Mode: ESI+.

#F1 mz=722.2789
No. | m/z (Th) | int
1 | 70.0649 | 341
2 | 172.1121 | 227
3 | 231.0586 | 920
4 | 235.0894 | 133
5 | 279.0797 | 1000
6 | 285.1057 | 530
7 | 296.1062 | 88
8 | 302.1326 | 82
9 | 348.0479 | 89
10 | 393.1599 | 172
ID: By mass alone: 172.1121 C12H14N+, 70.0649 C4H8N+. Often a marker: 70.0649 (proline immonium); isomers are possible. No formula scored well. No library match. Eluted at 353 s.

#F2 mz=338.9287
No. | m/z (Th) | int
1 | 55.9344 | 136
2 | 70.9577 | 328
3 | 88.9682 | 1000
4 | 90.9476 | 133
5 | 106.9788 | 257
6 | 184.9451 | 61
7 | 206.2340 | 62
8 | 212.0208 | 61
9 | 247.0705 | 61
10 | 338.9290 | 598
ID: Reads as inorganic or metal-containing ion. (p = 0.65). Eluted at 259 s.

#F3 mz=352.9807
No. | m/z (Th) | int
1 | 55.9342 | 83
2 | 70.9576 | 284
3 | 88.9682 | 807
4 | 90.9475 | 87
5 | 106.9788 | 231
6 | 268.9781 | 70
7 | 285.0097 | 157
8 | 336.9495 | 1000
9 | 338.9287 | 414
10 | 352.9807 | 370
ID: Reads as inorganic or metal-containing ion. (p = 0.65). Eluted at 262 s.

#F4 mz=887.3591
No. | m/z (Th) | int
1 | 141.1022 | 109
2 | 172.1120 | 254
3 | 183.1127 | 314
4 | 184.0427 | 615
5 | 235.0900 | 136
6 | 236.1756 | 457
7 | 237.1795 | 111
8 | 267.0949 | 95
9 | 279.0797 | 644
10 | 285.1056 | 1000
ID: By mass alone: 172.1120 C12H14N+, 141.1022 C7H13N2O+. No formula scored well. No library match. Eluted at 369 s.

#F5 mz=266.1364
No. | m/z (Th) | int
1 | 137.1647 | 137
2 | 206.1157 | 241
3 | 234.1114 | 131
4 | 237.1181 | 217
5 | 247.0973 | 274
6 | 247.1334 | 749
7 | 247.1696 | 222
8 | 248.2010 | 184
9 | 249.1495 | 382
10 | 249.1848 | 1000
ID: The ion is C12H21NNaO4+. This ion alone may not settle the call. Much of the strong signal is not assigned to this ion. Eluted at 310 s.

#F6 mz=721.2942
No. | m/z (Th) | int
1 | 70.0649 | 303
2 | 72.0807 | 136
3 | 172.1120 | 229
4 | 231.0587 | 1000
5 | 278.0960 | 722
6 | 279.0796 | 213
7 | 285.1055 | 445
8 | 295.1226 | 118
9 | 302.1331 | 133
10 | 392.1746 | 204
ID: By mass alone: 172.1120 C12H14N+, 72.0807 C4H10N+, 70.0649 C4H8N+. Often a marker: 70.0649 (proline immonium); isomers are possible. Tentative formulas, best first: C36H46N2NaO12+ 0.18. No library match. Eluted at 341 s.

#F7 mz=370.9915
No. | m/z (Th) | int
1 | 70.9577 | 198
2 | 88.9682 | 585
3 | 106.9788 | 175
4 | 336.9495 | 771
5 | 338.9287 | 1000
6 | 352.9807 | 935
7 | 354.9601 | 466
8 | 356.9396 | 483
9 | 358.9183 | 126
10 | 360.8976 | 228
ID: Reads as inorganic or metal-containing ion. (p = 0.65). Eluted at 259 s.

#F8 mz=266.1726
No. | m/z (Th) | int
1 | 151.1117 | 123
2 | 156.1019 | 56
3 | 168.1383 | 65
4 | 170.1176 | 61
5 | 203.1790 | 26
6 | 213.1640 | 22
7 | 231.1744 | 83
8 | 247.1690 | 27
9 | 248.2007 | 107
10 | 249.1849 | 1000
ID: The ion is C13H25NNaO3+. This ion alone may not settle the call. Much of the strong signal is not assigned to this ion. Eluted at 366 s.

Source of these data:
Organism: Cyanobacteria
Instrument: LTQ Orbitrap Elite
Preparation in this study: LTQ Orbitrap Elite, high-resolution Orbitrap readout; targeted and DDA MS2 and MS3 with HCD and CID fragmentation.
Study design: High-resolution MS2 and MS3 fragmentation experiments on the cyanobacterial natural product toronamide, acquired in targeted and data-dependent modes with HCD and CID. The runs compare acquisition methods rather than biological conditions.
Run type: standard
Method: DDA MS3
Material: toronamide
Project: Toronamide high-resolution MS2 and MS3
